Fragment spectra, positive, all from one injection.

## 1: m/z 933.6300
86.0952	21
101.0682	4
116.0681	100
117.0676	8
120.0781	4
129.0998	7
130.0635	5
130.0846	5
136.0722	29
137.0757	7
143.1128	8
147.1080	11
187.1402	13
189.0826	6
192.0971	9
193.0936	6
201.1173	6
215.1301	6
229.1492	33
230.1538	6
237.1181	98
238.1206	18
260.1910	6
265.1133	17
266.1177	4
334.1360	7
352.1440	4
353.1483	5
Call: By mass alone: 116.0681 C5H10NO2+, 86.0952 C5H12N+. Often a marker: 86.0952 (leucine or isoleucine immonium); isomers are possible. It comes off at 297 s.

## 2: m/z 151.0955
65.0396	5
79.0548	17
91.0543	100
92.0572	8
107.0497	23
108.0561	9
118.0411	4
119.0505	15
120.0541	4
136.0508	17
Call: Ranked ion formulas (unconfirmed): C7H11N4+ (55% of fragment height). It comes off at 25 s.

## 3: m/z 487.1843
84.0794	4
86.0953	4
102.0537	2
110.0689	2
123.0409	7
126.1244	4
129.1001	7
136.0731	6
165.0507	11	C4H9N2O5+
175.0823	8
191.0777	100
192.0819	11
233.0885	3
236.1235	31
237.1266	5
253.1510	3
271.1024	2
276.1020	3
289.1137	5
307.1234	57
307.1968	16
308.1277	9
308.1996	3
325.1336	70
326.1359	14
Call: C21H31N2O11+; most likely C21H30N2O11 as [M+H]+. No structure assigned. It comes off at 164 s.

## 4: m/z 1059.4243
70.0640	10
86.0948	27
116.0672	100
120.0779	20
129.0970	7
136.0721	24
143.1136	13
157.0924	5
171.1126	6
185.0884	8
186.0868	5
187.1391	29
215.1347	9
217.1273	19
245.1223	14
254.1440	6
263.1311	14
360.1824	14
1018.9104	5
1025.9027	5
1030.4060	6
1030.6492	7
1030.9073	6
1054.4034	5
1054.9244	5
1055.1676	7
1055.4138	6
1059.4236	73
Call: By mass alone: 86.0948 C5H12N+, 70.0640 C4H8N+. Often a marker: 86.0948 (leucine or isoleucine immonium); isomers are possible. It comes off at 272 s.

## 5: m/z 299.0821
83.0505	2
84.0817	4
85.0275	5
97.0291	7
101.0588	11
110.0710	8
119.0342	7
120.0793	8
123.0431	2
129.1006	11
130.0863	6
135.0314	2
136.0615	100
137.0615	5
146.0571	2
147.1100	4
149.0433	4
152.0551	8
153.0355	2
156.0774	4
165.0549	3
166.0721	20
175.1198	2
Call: By mass alone: 97.0291 C5H5O2+. Ranked ion formulas (unconfirmed): C16H15N2O2S+ (93% of fragment height). It comes off at 27 s.

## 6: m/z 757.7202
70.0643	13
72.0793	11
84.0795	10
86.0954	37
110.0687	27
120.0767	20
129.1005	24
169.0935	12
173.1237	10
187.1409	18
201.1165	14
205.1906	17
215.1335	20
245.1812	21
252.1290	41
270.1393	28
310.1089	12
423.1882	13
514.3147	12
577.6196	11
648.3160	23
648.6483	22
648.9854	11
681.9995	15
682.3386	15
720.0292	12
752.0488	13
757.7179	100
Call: By mass alone: 86.0954 C5H12N+, 84.0795 C5H10N+, 72.0793 C4H10N+, 70.0643 C4H8N+. Often a marker: 86.0954 (leucine or isoleucine immonium), 84.0795 (lysine or pipecolate immonium), 70.0643 (proline immonium); isomers are possible. It comes off at 251 s.

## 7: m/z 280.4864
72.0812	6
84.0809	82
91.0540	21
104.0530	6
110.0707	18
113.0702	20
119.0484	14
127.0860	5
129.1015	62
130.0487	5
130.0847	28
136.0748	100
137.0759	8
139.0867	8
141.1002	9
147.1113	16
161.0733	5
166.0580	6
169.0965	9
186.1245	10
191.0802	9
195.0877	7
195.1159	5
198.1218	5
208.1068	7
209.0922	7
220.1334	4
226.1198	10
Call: By mass alone: 72.0812 C4H10N+. It comes off at 39 s.

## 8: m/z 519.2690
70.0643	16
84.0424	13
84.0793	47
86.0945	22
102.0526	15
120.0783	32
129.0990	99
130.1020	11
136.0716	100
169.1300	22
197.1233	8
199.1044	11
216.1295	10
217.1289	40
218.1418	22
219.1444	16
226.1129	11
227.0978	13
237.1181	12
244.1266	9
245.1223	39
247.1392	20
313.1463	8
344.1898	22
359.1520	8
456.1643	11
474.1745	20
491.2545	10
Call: By mass alone: 102.0526 C4H8NO2+, 86.0945 C5H12N+, 84.0793 C5H10N+, 70.0643 C4H8N+. Often a marker: 86.0945 (leucine or isoleucine immonium), 84.0793 (lysine or pipecolate immonium), 70.0643 (proline immonium); isomers are possible. It comes off at 256 s.

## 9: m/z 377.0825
85.0271	7	C4H5O2+
95.0479	7	C6H7O+
97.0271	6	C5H5O2+
116.0694	4
123.0431	21	C7H7O2+
127.0375	9	C6H7O3+
136.0763	7
140.0451	100
141.0468	5
155.0697	59	C8H11O3+
156.0739	9
163.0397	10
167.0320	6	C8H7O4+
181.0490	15	C9H9O4+
199.0589	50	C9H11O5+
215.0502	6	C7H12NaO6+
Call: C16H18NaO9+; most likely C16H18O9 as [M+Na]+. No structure assigned. Likely class: Cinnamic acids and derivatives. This ion alone may not settle the call. It comes off at 58 s.

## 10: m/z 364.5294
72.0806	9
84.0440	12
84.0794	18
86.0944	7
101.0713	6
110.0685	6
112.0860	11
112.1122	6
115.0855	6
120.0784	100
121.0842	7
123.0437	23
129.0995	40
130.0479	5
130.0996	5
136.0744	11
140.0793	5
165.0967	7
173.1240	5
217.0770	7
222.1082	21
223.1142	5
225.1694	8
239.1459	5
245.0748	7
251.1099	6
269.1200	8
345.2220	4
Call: By mass alone: 115.0855 C5H11N2O+, 112.1122 C7H14N+, 101.0713 C4H9N2O+, 86.0944 C5H12N+, 84.0794 C5H10N+, 84.0440 C4H6NO+, 72.0806 C4H10N+. Often a marker: 84.0794 (lysine or pipecolate immonium); isomers are possible. It comes off at 148 s.

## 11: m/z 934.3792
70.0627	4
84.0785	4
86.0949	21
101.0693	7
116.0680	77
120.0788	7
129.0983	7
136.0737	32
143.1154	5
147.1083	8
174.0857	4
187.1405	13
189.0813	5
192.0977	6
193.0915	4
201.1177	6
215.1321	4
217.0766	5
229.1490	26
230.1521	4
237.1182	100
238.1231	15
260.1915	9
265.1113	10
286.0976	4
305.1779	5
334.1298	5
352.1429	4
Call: By mass alone: 116.0680 C5H10NO2+, 101.0693 C4H9N2O+, 86.0949 C5H12N+. Often a marker: 86.0949 (leucine or isoleucine immonium); isomers are possible. It comes off at 296 s.

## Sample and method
Source: Solanum tuberosum
Acquired on: maXis
Preparation in this study: C18 reversed-phase UHPLC on a Bruker maXis Impact, positive polarity, LC-MS and LC-MS/MS.
Method: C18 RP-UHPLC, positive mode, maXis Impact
Dataset: Food potato 2018
Keywords: Food, potato
